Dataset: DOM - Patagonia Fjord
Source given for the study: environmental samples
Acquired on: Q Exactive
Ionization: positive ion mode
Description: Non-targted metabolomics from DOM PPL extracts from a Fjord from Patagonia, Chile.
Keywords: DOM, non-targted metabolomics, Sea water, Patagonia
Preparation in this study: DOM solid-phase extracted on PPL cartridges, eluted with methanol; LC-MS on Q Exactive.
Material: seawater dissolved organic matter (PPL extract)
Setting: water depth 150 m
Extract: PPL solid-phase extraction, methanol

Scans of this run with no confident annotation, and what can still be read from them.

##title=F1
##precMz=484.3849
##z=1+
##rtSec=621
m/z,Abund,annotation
83.049,11,C5H7O+
85.065,10,C5H9O+
85.101,22,C6H13+
89.060,100,C4H9O2+
93.070,11,C7H9+
99.044,11,C5H7O2+
109.065,12,C7H9O+
111.081,11,C7H11O+
123.080,10,
125.096,13,C8H13O+
133.086,61,
135.080,9,
143.070,13,C7H11O3+
149.096,9,
151.112,11,C10H15O+
165.091,10,
177.112,19,C8H17O4+
183.102,16,C10H15O3+
327.201,17,C14H31O8+
417.265,14,
435.279,13,
467.357,12,C24H51O8+ (loss of NH3)
$$$$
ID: Best ion formula, uncertain: C24H54NO8+. (p = 0.57)

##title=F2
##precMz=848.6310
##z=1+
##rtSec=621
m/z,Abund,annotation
85.065,8,C5H9O+
89.060,8,C4H9O2+
93.070,6,C7H9+
95.086,6,C7H11+
99.044,10,C5H7O2+
99.080,10,C6H11O+
105.070,11,C8H9+
109.065,11,C7H9O+
115.075,23,C6H11O2+
117.091,100,C6H13O2+
119.086,6,C9H11+
123.081,8,
125.060,6,
125.096,6,C8H13O+
133.086,5,
135.080,6,
147.080,10,C10H11O+
149.096,7,
165.091,8,
175.133,36,C9H19O3+
183.102,11,C10H15O3+
233.174,13,C12H25O4+
$$$$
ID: [M+NH4]+ of C42H86O15; best candidate, uncertain: CC(O)COC(C)COC(C)COC(C)COC(C)COC(C)COC(C)COC(C)COC(C)COC(C)COC(C)COC(C)COC(C)COC(C)CO. Likely class: Organooxygen compounds. (p = 0.68).
Ranked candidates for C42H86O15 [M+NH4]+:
CC(O)COC(C)COC(C)COC(C)COC(C)COC(C)COC(C)COC(C)COC(C)COC(C)COC(C)COC(C)COC(C)COC(C)CO (0.68)
OCCCOCCCOCCCOCCCOCCCOCCCOCCCOCCCOCCCOCCCOCCCOCCCOCCCOCCCO (0.05)
something else (0.27)

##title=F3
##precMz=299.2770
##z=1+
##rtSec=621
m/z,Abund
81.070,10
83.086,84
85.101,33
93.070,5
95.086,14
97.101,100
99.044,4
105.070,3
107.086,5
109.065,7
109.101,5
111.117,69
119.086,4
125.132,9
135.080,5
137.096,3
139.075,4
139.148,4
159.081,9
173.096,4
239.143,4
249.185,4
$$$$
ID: Low-mass fragments fit 125.132 C9H17+, 111.117 C8H15+, 97.101 C7H13+, 95.086 C7H11+, 85.101 C6H13+, 83.086 C6H11+, 81.070 C6H9+. Candidate ion formulas, none certain: C19H39S+ (75% of fragment height).

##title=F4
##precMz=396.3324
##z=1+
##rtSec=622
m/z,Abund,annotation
83.049,7,C5H7O+
85.065,6,C5H9O+
85.101,23,C6H13+
89.060,100,C4H9O2+
93.070,6,C7H9+
95.085,5,C7H11+
99.044,9,C5H7O2+
109.065,9,C7H9O+
119.086,5,C9H11+
123.081,6,
125.096,8,C8H13O+
133.086,59,
135.080,9,
149.096,6,
151.097,6,C6H15O4+
165.091,6,
177.112,12,C8H17O4+
229.216,7,
239.149,29,C10H23O6+
281.175,8,
289.180,14,
379.305,31,C20H43O6+ (loss of NH3)
$$$$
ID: Best ion formula, uncertain: C20H46NO6+. This scan alone may not settle the call. (p = 0.82).
Ranked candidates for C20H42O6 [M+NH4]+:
2-[2-[2-[2-(2-decoxyethoxy)ethoxy]ethoxy]ethoxy]ethanol, CCCCCCCCCCOCCOCCOCCOCCOCCO (0.14)
CCCCCCCCCCC(O)COCCOCCOCCOCCO (0.04)
something else (0.82)

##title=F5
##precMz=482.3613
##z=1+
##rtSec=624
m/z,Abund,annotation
86.097,10,C5H12N+
93.070,3,
95.049,2,
99.044,3,
104.107,100,C5H14NO+
109.065,4,
111.080,3,
121.065,2,
123.080,3,
125.000,6,C2H6O4P+
125.096,3,
133.101,2,
135.080,3,
149.096,2,
151.112,4,
165.091,3,
167.107,2,
179.107,2,
183.102,2,
184.073,15,C5H15NO4P+
415.246,2,
482.360,20,precursor
$$$$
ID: Likely the lipid LPC O-16:0 (C24H52NO6P, [M+H]+). (p = 0.79)

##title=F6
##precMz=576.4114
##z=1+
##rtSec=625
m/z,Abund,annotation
81.070,50,C6H9+
85.065,58,C5H9O+
91.054,49,C7H7+
93.070,89,C7H9+
95.049,50,C6H7O+
95.086,53,C7H11+
99.044,68,C5H7O2+
105.070,53,C8H9+
107.086,71,C8H11+
109.065,86,C7H9O+
111.080,59,C7H11O+
119.085,53,C9H11+
121.065,47,
123.081,68,
125.096,70,C8H13O+
133.101,49,
135.081,67,
145.101,49,
149.096,66,
165.091,91,
167.107,50,C10H15O2+
183.102,100,C10H15O3+
$$$$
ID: Ion C30H58NO9+, likely [M+NH4]+ of C30H54O9; structure open. This scan alone may not settle the call. (p = 0.89).
Ranked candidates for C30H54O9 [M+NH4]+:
Anapoe-X-114, CC(C)(C)CC(C)(C)c1ccc(OCCOCCOCCOCCOCCOCCOCCOCCO)cc1 (0.43)
CCCCCCCCc1ccc(OCCOCCOCCOCCOCCOCCOCCOCCO)cc1 (0.09)
something else (0.48)

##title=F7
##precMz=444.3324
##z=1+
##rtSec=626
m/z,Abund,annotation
89.060,61,
93.070,11,C7H9+
95.086,7,C7H11+
109.065,8,C7H9O+
121.065,62,
133.086,45,
135.080,7,
147.081,11,C10H11O+
149.096,7,
165.091,46,
177.112,7,
183.102,10,C10H15O3+
199.073,19,
207.138,9,C13H19O2+
209.117,23,C12H17O3+
233.190,15,C16H25O+
267.159,8,
277.216,21,
299.162,14,
315.180,100,C16H27O6+
399.251,8,
427.305,26,C24H43O6+ (loss of NH3)
$$$$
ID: Tentatively CC(C)(C)CC(C)(C)c1ccc(OCCOCCOCCOCCOCCO)cc1 or a related isomer (C24H42O6, [M+NH4]+). Likely class: Benzene and substituted derivatives. (p = 0.52).
Ranked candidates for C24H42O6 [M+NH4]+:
CC(C)(C)CC(C)(C)c1ccc(OCCOCCOCCOCCOCCO)cc1 (0.35)
something else (0.65)

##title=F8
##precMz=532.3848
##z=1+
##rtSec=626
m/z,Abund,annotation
85.065,58,C5H9O+
93.070,55,C7H9+
95.049,46,C6H7O+
95.086,48,C7H11+
99.044,62,C5H7O2+
107.086,47,C8H11+
109.065,82,C7H9O+
111.080,56,C7H11O+
119.085,46,C9H11+
121.065,48,
123.080,62,
125.096,63,C8H13O+
133.101,49,
135.081,61,
145.101,40,
147.081,45,C10H11O+
149.096,50,
165.091,61,
167.107,57,C10H15O2+
183.102,100,C10H15O3+
209.116,46,
267.159,53,C15H23O4+
$$$$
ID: [M+NH4]+ of C28H50O8; best candidate, uncertain: CC(C)(C)CC(C)(C)c1ccc(OCCOCCOCCOCCOCCOCCOCCO)cc1. This scan alone may not settle the call. (p = 0.64).
Ranked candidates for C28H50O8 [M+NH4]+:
CC(C)(C)CC(C)(C)c1ccc(OCCOCCOCCOCCOCCOCCOCCO)cc1 (0.64)
something else (0.36)

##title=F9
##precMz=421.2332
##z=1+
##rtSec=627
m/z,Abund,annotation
85.065,3,C5H9O+
93.070,4,C7H9+
95.049,3,C6H7O+
95.086,3,C7H11+
99.044,4,C5H7O2+
107.086,4,C8H11+
109.065,5,C7H9O+
111.080,4,C7H11O+
119.085,3,C9H11+
123.080,4,
125.096,3,C8H13O+
133.101,4,
135.080,7,
136.084,3,
146.982,29,C2H5NaO4P+
151.112,3,C10H15O+
175.112,3,C12H15O+
203.044,5,C6H13NaO4P+
221.055,10,C6H15NaO5P+
321.144,27,C12H27NaO6P+
341.266,10,C18H38NaO4+ (loss of HPO3)
421.232,100,precursor
$$$$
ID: Likely Tri(butoxyethyl)phosphate, CCCCOCCOP(=O)(OCCOCCCC)OCCOCCCC (C18H39O7P, [M+Na]+). (p = 0.78).
Ranked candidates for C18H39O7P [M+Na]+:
Tri(butoxyethyl)phosphate, CCCCOCCOP(=O)(OCCOCCCC)OCCOCCCC (0.78)
tris(6-hydroxyhexyl) phosphate, O=P(OCCCCCCO)(OCCCCCCO)OCCCCCCO (0.06)
tris[2-(2-methylpropoxy)ethyl] phosphate, CC(C)COCCOP(=O)(OCCOCC(C)C)OCCOCC(C)C (0.05)
something else (0.11)

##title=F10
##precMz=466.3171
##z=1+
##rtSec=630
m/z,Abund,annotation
85.065,17,C5H9O+
93.070,15,C7H9+
99.044,20,C5H7O2+
107.085,15,C8H11+
109.065,27,C7H9O+
123.080,16,
125.096,26,C8H13O+
127.075,66,C7H11O2+
133.101,15,
135.080,36,
149.096,18,
151.112,15,C10H15O+
165.091,17,
183.102,16,C10H15O3+
187.112,20,C13H15O+
191.106,14,C12H15O2+
205.122,15,C13H17O2+
207.138,17,C13H19O2+
381.243,14,C25H33O3+ (loss of CH11NO3)
386.296,100,
399.257,21,
417.269,16,
$$$$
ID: Ion C26H44NO6+, likely [M+NH4]+ of C26H40O6; structure open. (p = 0.98)

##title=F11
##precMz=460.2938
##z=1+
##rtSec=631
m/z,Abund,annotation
85.065,10,C5H9O+
85.101,15,C6H13+
89.060,98,C4H9O2+
93.070,10,C7H9+
99.044,12,C5H7O2+
107.086,12,C8H11+
109.065,19,C7H9O+
111.080,12,C7H11O+
123.081,12,
125.096,12,C8H13O+
133.086,41,
135.080,15,
149.096,14,
153.091,10,C9H13O2+
167.107,10,C10H15O2+
177.112,14,C8H17O4+
183.102,13,C10H15O3+
195.123,41,C8H19O5+
267.138,16,
363.311,100,C20H43O5+ (loss of H3NO3S)
393.206,23,
411.218,15,
$$$$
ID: Tentatively CCCCCCCCCCCCOCCOCCOCCOCCOS(=O)(=O)O or a related isomer (C20H42O8S, [M+NH4]+). This scan alone may not settle the call. (p = 0.68).
Ranked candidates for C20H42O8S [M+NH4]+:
CCCCCCCCCCCCOCCOCCOCCOCCOS(=O)(=O)O (0.68)
something else (0.32)

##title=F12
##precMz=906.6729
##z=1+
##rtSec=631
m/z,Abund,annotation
81.070,5,C6H9+
85.065,5,C5H9O+
87.044,5,C4H7O2+
93.070,5,C7H9+
95.049,4,C6H7O+
97.064,7,C6H9O+
99.044,4,C5H7O2+
99.080,11,C6H11O+
101.096,5,C6H13O+
109.065,6,C7H9O+
115.075,26,C6H11O2+
117.091,100,C6H13O2+
119.085,4,
123.081,4,
133.101,4,
135.080,5,
149.096,4,
153.091,5,C9H13O2+
165.091,3,
175.133,35,C9H19O3+
183.102,6,C10H15O3+
233.174,13,C12H25O4+
$$$$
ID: Likely CC(O)COC(C)COC(C)COC(C)COC(C)COC(C)COC(C)COC(C)COC(C)COC(C)COC(C)COC(C)COC(C)COC(C)COC(C)CO (C45H92O16, [M+NH4]+). Likely class: Organooxygen compounds. (p = 0.74).
Ranked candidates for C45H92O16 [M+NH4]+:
CC(O)COC(C)COC(C)COC(C)COC(C)COC(C)COC(C)COC(C)COC(C)COC(C)COC(C)COC(C)COC(C)COC(C)COC(C)CO (0.74)
something else (0.26)

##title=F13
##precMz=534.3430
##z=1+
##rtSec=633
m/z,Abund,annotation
85.065,45,C5H9O+
93.070,52,C7H9+
95.049,44,C6H7O+
95.085,45,C7H11+
99.044,57,C5H7O2+
107.086,50,C8H11+
109.065,85,C7H9O+
111.081,48,C7H11O+
123.080,65,
125.096,59,C8H13O+
127.075,45,C7H11O2+
133.101,41,
135.081,86,
149.096,47,
151.112,45,C10H15O+
153.091,46,C9H13O2+
165.091,49,
167.107,52,C10H15O2+
183.102,100,C10H15O3+
187.112,75,C13H15O+
205.122,56,C13H17O2+
499.308,45,
$$$$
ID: Tentatively Cucurbitacin D, CC(C)(O)C=CC(=O)C(C)(O)C1C(O)CC2(C)C3CC=C4C(CC(O)C(=O)C4(C)C)C3(C)C(=O)CC12C or a related isomer (C30H44O7, [M+NH4]+). (p = 0.50).
Ranked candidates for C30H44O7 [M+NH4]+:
Cucurbitacin D, CC(C)(O)C=CC(=O)C(C)(O)C1C(O)CC2(C)C3CC=C4C(CC(O)C(=O)C4(C)C)C3(C)C(=O)CC12C (0.13)
something else (0.87)

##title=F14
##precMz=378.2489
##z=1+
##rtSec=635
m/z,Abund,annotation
85.065,3,
93.070,2,
95.085,3,
109.065,3,
111.008,3,
111.081,3,
113.060,3,
125.097,2,
127.075,7,C7H11O2+
129.018,100,C5H5O4+
133.101,3,
135.080,3,
135.117,2,
139.003,3,
147.081,7,C10H11O+
153.127,3,
157.013,9,C6H5O5+
169.122,4,
185.081,89,C9H13O4+
259.154,19,C13H23O5+
265.179,2,
297.208,5,
$$$$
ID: [M+NH4]+ of C18H32O7; best candidate, uncertain: Tributyl citrate, CCCCOC(=O)CC(O)(CC(=O)OCCCC)C(=O)OCCCC. (p = 0.57).
Ranked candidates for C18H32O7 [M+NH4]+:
Tributyl citrate, CCCCOC(=O)CC(O)(CC(=O)OCCCC)C(=O)OCCCC (0.57)
tris(2-methylpropyl) 2-hydroxypropane-1,2,3-tricarboxylate, CC(C)COC(=O)CC(O)(CC(=O)OCC(C)C)C(=O)OCC(C)C (0.10)
CCCCOC(=O)CC(O)(CC(=O)OCC(C)C)C(=O)OCC(C)C (0.04)
something else (0.29)

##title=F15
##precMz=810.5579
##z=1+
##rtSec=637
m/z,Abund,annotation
85.065,10,C5H9O+
85.101,20,C6H13+
87.044,28,C4H7O2+
89.060,100,C4H9O2+
93.070,10,C7H9+
99.044,13,C5H7O2+
109.065,10,C7H9O+
111.081,11,C7H11O+
121.065,22,
123.081,11,
125.096,12,C8H13O+
131.070,11,C6H11O3+
133.086,64,
135.081,15,
147.081,17,C10H11O+
149.096,18,
165.091,16,
167.107,11,C10H15O2+
177.112,16,C8H17O4+
183.102,18,C10H15O3+
247.206,24,C17H27O+
291.233,27,
$$$$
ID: Tentatively CCCCCCCCCc1ccc(OCCOCCOCCOCCOCCOCCOCCOCCOCCOCCOCCOCCOCCO)cc1 or a related isomer (C41H76O14, [M+NH4]+). (p = 0.52).
Ranked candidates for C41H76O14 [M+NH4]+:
CCCCCCCCCc1ccc(OCCOCCOCCOCCOCCOCCOCCOCCOCCOCCOCCOCCOCCO)cc1 (0.23)
CCCCCCC(C)(C)c1ccc(OCCOCCOCCOCCOCCOCCOCCOCCOCCOCCOCCOCCOCCO)cc1 (0.05)
CCC(C)CCC(CC)c1ccc(OCCOCCOCCOCCOCCOCCOCCOCCOCCOCCOCCOCCOCCO)cc1 (0.05)
CCCCCC(C)(CC)c1ccc(OCCOCCOCCOCCOCCOCCOCCOCCOCCOCCOCCOCCOCCO)cc1 (0.03)
something else (0.64)

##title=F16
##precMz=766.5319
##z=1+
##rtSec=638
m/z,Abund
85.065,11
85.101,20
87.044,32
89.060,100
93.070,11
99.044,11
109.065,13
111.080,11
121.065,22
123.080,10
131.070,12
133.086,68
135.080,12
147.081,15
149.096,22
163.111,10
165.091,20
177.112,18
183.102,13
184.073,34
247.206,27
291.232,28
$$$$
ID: Low-mass fragments fit 163.111 C11H15O+, 131.070 C6H11O3+, 111.080 C7H11O+, 109.065 C7H9O+, 99.044 C5H7O2+, 93.070 C7H9+, 89.060 C4H9O2+, 87.044 C4H7O2+, 85.101 C6H13+, 85.065 C5H9O+.

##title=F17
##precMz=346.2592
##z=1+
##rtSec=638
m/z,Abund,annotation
93.070,5,C7H9+
95.086,2,
111.080,6,C7H11O+
115.039,2,
121.065,4,
139.075,56,C8H11O2+
153.091,4,C9H13O2+
167.070,100,C9H11O3+
185.081,11,C9H13O4+
199.096,24,
217.107,2,
265.180,2,
283.191,2,
297.209,4,
$$$$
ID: Ion C18H36NO5+, likely [M+NH4]+ of C18H32O5; structure open. (p = 0.88)

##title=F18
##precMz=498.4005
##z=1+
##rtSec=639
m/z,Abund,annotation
85.065,33,C5H9O+
85.101,23,C6H13+
89.060,100,C4H9O2+
93.070,26,C7H9+
95.086,26,C7H11+
99.044,20,C5H7O2+
107.085,31,C8H11+
109.065,40,C7H9O+
111.080,27,C7H11O+
119.086,24,C9H11+
121.101,21,
123.080,34,
125.096,36,C8H13O+
133.086,61,
133.101,26,
135.080,29,
151.112,36,C10H15O+
165.091,26,
167.107,28,C10H15O2+
179.107,25,C11H15O2+
183.102,34,C10H15O3+
417.267,29,
$$$$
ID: Ion C25H56NO8+, likely [M+NH4]+ of C25H52O8; structure open. This scan alone may not settle the call. (p = 0.92).
Ranked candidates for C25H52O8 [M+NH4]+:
CCCCCCCCCCCOCCOCCOCCOCCOCCOCCOCCO (0.34)
something else (0.66)

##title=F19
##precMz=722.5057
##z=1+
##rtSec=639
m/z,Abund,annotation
85.065,10,C5H9O+
85.101,20,C6H13+
87.044,27,C4H7O2+
89.060,100,C4H9O2+
99.044,11,C5H7O2+
107.085,10,C8H11+
109.065,14,C7H9O+
119.086,10,C9H11+
121.065,26,
123.080,11,
125.096,11,C8H13O+
131.070,12,C6H11O3+
133.086,70,
135.080,15,
147.081,19,C10H11O+
149.096,20,
165.091,19,
167.107,11,C10H15O2+
177.113,21,C8H17O4+
183.102,17,C10H15O3+
247.206,26,C17H27O+
291.232,34,C19H31O2+
$$$$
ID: Tentatively CCCCCCCCCc1ccc(OCCOCCOCCOCCOCCOCCOCCOCCOCCOCCOCCO)cc1 or a related isomer (C37H68O12, [M+NH4]+). Likely class: Phenol ethers. (p = 0.52).
Ranked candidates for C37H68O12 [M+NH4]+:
CCCCCCCCCc1ccc(OCCOCCOCCOCCOCCOCCOCCOCCOCCOCCOCCO)cc1 (0.34)
CCCCCCC(C)(C)c1ccc(OCCOCCOCCOCCOCCOCCOCCOCCOCCOCCOCCO)cc1 (0.09)
CCC(C)CCC(CC)c1ccc(OCCOCCOCCOCCOCCOCCOCCOCCOCCOCCOCCO)cc1 (0.04)
something else (0.53)

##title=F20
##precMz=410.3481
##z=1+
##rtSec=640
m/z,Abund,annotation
85.065,6,C5H9O+
85.101,27,C6H13+
89.060,100,
99.117,4,
107.086,4,
109.065,7,C7H9O+
111.081,4,C7H11O+
125.096,5,C8H13O+
133.086,48,
135.080,5,
151.097,4,
151.112,6,C10H15O+
167.107,5,C10H15O2+
169.122,5,C10H17O2+
177.112,13,
187.112,4,
195.123,6,C8H19O5+
239.149,19,C10H23O6+
243.232,6,
315.196,7,
361.201,4,
393.321,29,C21H45O6+ (loss of NH3)
$$$$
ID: Tentatively 2-[2-[2-[2-(2-undecoxyethoxy)ethoxy]ethoxy]ethoxy]ethanol, CCCCCCCCCCCOCCOCCOCCOCCOCCO or a related isomer (C21H44O6, [M+NH4]+). This scan alone may not settle the call. (p = 0.60).
Ranked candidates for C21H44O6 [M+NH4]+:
2-[2-[2-[2-(2-undecoxyethoxy)ethoxy]ethoxy]ethoxy]ethanol, CCCCCCCCCCCOCCOCCOCCOCCOCCO (0.60)
CC(C)CCCCCCCCOCCOCCOCCOCCOCCO (0.04)
something else (0.36)

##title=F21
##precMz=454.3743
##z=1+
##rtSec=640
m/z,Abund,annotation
85.065,24,C5H9O+
89.060,100,C4H9O2+
93.070,32,C7H9+
95.049,24,C6H7O+
95.086,38,C7H11+
109.065,35,C7H9O+
111.081,28,C7H11O+
119.086,28,C9H11+
123.081,49,
125.096,32,C8H13O+
133.086,48,
133.101,29,
135.081,33,
145.101,23,
149.096,24,
151.112,41,C10H15O+
155.107,24,C9H15O2+
169.123,29,C10H17O2+
183.102,25,C10H15O3+
251.164,79,
283.173,24,
387.254,27,
$$$$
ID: Tentatively CCCCCCCCCCCOCCOCCOCCOCCOCCOCCO or a related isomer (C23H48O7, [M+NH4]+). This scan alone may not settle the call. (p = 0.61).
Ranked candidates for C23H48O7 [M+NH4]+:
CCCCCCCCCCCOCCOCCOCCOCCOCCOCCO (0.61)
something else (0.39)

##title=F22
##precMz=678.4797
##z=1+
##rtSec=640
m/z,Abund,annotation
85.065,8,C5H9O+
85.101,18,C6H13+
87.044,20,C4H7O2+
89.060,100,C4H9O2+
99.044,9,C5H7O2+
109.065,13,C7H9O+
111.080,11,C7H11O+
121.065,24,
123.080,10,
125.096,11,C8H13O+
131.070,8,C6H11O3+
133.086,78,
135.080,14,
147.080,15,C10H11O+
149.096,17,
165.091,22,
167.107,9,C10H15O2+
177.112,21,C8H17O4+
183.102,12,C10H15O3+
209.117,9,C12H17O3+
247.206,23,C17H27O+
291.232,36,C19H31O2+
$$$$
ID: Tentatively CCCCCCCCCc1ccc(OCCOCCOCCOCCOCCOCCOCCOCCOCCOCCO)cc1 or a related isomer (C35H64O11, [M+NH4]+). (p = 0.52).
Ranked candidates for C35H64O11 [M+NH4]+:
CCCCCCCCCc1ccc(OCCOCCOCCOCCOCCOCCOCCOCCOCCOCCO)cc1 (0.17)
CCCCCCC(C)(C)c1ccc(OCCOCCOCCOCCOCCOCCOCCOCCOCCOCCO)cc1 (0.14)
CC(C)CC(C)CC(C)c1ccc(OCCOCCOCCOCCOCCOCCOCCOCCOCCOCCO)cc1 (0.06)
something else (0.63)
